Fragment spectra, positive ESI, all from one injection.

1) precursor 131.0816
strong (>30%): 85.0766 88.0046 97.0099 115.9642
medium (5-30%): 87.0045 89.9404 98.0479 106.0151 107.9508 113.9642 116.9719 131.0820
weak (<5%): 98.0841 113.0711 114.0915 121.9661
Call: Small ions: 85.0766 C4H9N2+. tR 9.0 min.

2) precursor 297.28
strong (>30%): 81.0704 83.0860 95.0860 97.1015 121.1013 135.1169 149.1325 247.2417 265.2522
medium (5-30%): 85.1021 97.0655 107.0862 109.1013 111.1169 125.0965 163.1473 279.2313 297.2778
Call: Small ions: 125.0965 C8H13O+, 111.1169 C8H15+, 109.1013 C8H13+, 97.1015 C7H13+, 95.0860 C7H11+, 83.0860 C6H11+, 81.0704 C6H9+. tR 9.1 min.

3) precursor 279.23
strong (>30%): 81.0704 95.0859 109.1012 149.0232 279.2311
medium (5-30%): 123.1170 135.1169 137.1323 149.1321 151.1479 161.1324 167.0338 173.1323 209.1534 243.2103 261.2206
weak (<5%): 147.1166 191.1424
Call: Small ions: 161.1324 C12H17+, 151.1479 C11H19+, 149.1321 C11H17+, 137.1323 C10H17+, 135.1169 C10H15+, 109.1012 C8H13+. tR 9.1 min.

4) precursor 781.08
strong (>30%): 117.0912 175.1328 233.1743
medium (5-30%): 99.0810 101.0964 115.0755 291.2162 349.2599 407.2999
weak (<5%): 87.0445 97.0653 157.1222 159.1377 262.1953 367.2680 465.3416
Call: Small ions: 117.0912 C6H13O2+, 115.0755 C6H11O2+, 101.0964 C6H13O+, 99.0810 C6H11O+. tR 9.3 min.

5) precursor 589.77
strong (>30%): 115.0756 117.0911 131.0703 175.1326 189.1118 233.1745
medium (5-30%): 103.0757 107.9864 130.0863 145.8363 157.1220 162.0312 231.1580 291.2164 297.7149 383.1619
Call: Small ions: 131.0703 C6H11O3+, 130.0863 C6H12NO2+, 117.0911 C6H13O2+, 115.0756 C6H11O2+, 103.0757 C5H11O2+. tR 9.6 min.

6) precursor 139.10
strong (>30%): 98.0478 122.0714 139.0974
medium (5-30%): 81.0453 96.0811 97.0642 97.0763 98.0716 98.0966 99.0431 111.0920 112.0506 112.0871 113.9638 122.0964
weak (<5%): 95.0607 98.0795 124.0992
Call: Small ions: 122.0964 C8H12N+, 112.0871 C5H10N3+, 111.0920 C6H11N2+, 98.0966 C6H12N+, 98.0716 C4H8N3+, 97.0763 C5H9N2+, 96.0811 C6H10N+, 81.0453 C4H5N2+. tR 9.6 min.

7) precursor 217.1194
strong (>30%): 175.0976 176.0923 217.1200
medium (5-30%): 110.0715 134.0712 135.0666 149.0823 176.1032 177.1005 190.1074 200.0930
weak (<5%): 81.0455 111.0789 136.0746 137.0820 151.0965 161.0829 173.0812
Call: Small ions: 149.0823 C7H9N4+, 137.0820 C6H9N4+, 135.0666 C6H7N4+, 134.0712 C7H8N3+, 110.0715 C5H8N3+. tR 9.6 min.

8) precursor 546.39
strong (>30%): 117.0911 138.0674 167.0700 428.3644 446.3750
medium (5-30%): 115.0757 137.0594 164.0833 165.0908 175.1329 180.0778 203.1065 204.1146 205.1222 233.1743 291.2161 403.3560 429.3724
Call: Small ions: 117.0911 C6H13O2+, 115.0757 C6H11O2+. tR 9.6 min.

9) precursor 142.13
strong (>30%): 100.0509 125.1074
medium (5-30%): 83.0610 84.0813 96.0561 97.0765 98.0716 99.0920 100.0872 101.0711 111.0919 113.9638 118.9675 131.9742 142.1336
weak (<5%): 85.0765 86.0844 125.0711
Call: No confident match or formula. tR 9.7 min.

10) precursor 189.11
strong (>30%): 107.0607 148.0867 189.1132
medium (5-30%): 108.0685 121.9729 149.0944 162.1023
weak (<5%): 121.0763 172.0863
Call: Small ions: 107.0607 C6H7N2+. tR 9.7 min.

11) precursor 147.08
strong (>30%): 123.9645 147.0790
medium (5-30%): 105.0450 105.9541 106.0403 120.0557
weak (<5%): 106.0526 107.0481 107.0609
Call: Small ions: 120.0557 C6H6N3+, 106.0403 C5H4N3+, 105.0450 C6H5N2+. tR 9.9 min.

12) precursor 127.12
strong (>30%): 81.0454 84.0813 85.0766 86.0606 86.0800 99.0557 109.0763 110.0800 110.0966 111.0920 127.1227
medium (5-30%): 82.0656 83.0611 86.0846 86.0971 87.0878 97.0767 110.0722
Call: No confident match or formula. tR 10.0 min.

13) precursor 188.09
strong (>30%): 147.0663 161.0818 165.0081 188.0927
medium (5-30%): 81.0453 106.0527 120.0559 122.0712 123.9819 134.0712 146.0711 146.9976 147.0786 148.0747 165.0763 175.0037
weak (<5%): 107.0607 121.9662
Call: Small ions: 134.0712 C7H8N3+, 122.0712 C6H8N3+, 120.0559 C6H6N3+, 81.0453 C4H5N2+. tR 10.0 min.

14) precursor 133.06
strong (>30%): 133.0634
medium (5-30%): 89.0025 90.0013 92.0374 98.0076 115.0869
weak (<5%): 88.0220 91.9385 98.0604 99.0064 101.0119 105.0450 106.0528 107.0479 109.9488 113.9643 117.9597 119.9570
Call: No annotation. tR 10.0 min.

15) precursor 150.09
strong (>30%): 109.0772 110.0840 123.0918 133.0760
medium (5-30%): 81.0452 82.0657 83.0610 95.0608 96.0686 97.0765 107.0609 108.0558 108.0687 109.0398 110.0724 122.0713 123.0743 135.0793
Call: Small ions: 122.0713 C6H8N3+, 108.0558 C5H6N3+, 107.0609 C6H7N2+, 97.0765 C5H9N2+, 95.0608 C5H7N2+, 83.0610 C4H7N2+, 82.0657 C5H8N+, 81.0452 C4H5N2+. tR 10.1 min.

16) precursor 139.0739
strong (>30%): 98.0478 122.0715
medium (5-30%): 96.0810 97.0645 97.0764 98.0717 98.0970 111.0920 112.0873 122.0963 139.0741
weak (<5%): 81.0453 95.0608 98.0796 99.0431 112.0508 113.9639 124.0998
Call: Small ions: 122.0715 C6H8N3+, 97.0764 C5H9N2+. tR 10.3 min.

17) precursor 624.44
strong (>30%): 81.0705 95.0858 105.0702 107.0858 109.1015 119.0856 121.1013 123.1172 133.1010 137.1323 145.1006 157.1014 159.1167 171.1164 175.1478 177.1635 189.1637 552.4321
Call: Small ions: 171.1164 C13H15+, 159.1167 C12H15+, 157.1014 C12H13+, 137.1323 C10H17+, 133.1010 C10H13+, 123.1172 C9H15+, 121.1013 C9H13+, 119.0856 C9H11+, 109.1015 C8H13+, 107.0858 C8H11+, 105.0702 C8H9+, 95.0858 C7H11+, 81.0705 C6H9+. tR 10.3 min.

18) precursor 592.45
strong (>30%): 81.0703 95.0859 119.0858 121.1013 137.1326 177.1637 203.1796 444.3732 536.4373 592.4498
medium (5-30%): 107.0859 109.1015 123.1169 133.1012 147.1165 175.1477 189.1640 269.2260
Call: Small ions: 147.1165 C11H15+, 137.1326 C10H17+, 133.1012 C10H13+, 123.1169 C9H15+, 121.1013 C9H13+, 119.0858 C9H11+, 109.1015 C8H13+, 107.0859 C8H11+, 95.0859 C7H11+, 81.0703 C6H9+. tR 10.3 min.

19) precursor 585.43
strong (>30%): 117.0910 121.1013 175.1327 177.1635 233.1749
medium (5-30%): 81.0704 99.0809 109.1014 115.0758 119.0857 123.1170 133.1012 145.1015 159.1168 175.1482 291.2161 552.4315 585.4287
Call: Small ions: 159.1168 C12H15+, 145.1015 C11H13+, 133.1012 C10H13+, 123.1170 C9H15+, 121.1013 C9H13+, 119.0857 C9H11+, 117.0910 C6H13O2+, 115.0758 C6H11O2+, 109.1014 C8H13+, 99.0809 C6H11O+, 81.0704 C6H9+. tR 10.3 min.

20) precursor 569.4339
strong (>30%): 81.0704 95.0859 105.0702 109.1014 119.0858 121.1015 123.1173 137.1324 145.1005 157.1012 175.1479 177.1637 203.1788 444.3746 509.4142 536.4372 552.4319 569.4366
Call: Small ions: 157.1012 C12H13+, 137.1324 C10H17+, 123.1173 C9H15+, 121.1015 C9H13+, 119.0858 C9H11+, 109.1014 C8H13+, 105.0702 C8H9+, 95.0859 C7H11+, 81.0704 C6H9+. tR 10.4 min.

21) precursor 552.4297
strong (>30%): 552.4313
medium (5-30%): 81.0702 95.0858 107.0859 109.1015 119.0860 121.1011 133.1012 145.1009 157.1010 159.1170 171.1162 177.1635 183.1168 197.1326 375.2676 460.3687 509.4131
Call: Small ions: 171.1162 C13H15+, 159.1170 C12H15+, 157.1010 C12H13+, 145.1009 C11H13+, 133.1012 C10H13+, 121.1011 C9H13+, 119.0860 C9H11+, 109.1015 C8H13+, 107.0859 C8H11+, 95.0858 C7H11+, 81.0702 C6H9+. tR 10.4 min.

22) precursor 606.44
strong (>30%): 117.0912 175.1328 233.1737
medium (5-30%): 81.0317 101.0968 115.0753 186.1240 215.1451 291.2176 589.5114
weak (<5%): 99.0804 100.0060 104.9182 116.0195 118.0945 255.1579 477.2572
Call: Small ions: 117.0912 C6H13O2+, 115.0753 C6H11O2+, 101.0968 C6H13O+. tR 10.4 min.

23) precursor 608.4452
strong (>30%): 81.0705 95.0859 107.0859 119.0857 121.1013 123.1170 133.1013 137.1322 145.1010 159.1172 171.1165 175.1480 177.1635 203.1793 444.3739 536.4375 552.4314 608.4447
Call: Small ions: 171.1165 C13H15+, 159.1172 C12H15+, 145.1010 C11H13+, 137.1322 C10H17+, 133.1013 C10H13+, 123.1170 C9H15+, 121.1013 C9H13+, 119.0857 C9H11+, 107.0859 C8H11+, 95.0859 C7H11+, 81.0705 C6H9+. tR 10.4 min.

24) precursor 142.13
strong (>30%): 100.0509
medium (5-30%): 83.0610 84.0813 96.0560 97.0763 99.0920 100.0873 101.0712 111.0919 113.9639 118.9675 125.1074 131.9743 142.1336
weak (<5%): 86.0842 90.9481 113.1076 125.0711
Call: Unknown. tR 10.6 min.

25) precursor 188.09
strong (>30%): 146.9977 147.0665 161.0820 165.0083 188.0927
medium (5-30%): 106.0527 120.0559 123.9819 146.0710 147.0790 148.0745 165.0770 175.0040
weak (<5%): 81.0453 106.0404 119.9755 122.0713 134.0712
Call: Small ions: 120.0559 C6H6N3+. tR 10.7 min.

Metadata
Species: Homo sapiens
Mass spectrometer: Q Exactive
Study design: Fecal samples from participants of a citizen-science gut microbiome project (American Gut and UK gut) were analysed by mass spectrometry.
Method: Q Exactive
Material: feces
Dataset: AMG SeedGrant
Accession: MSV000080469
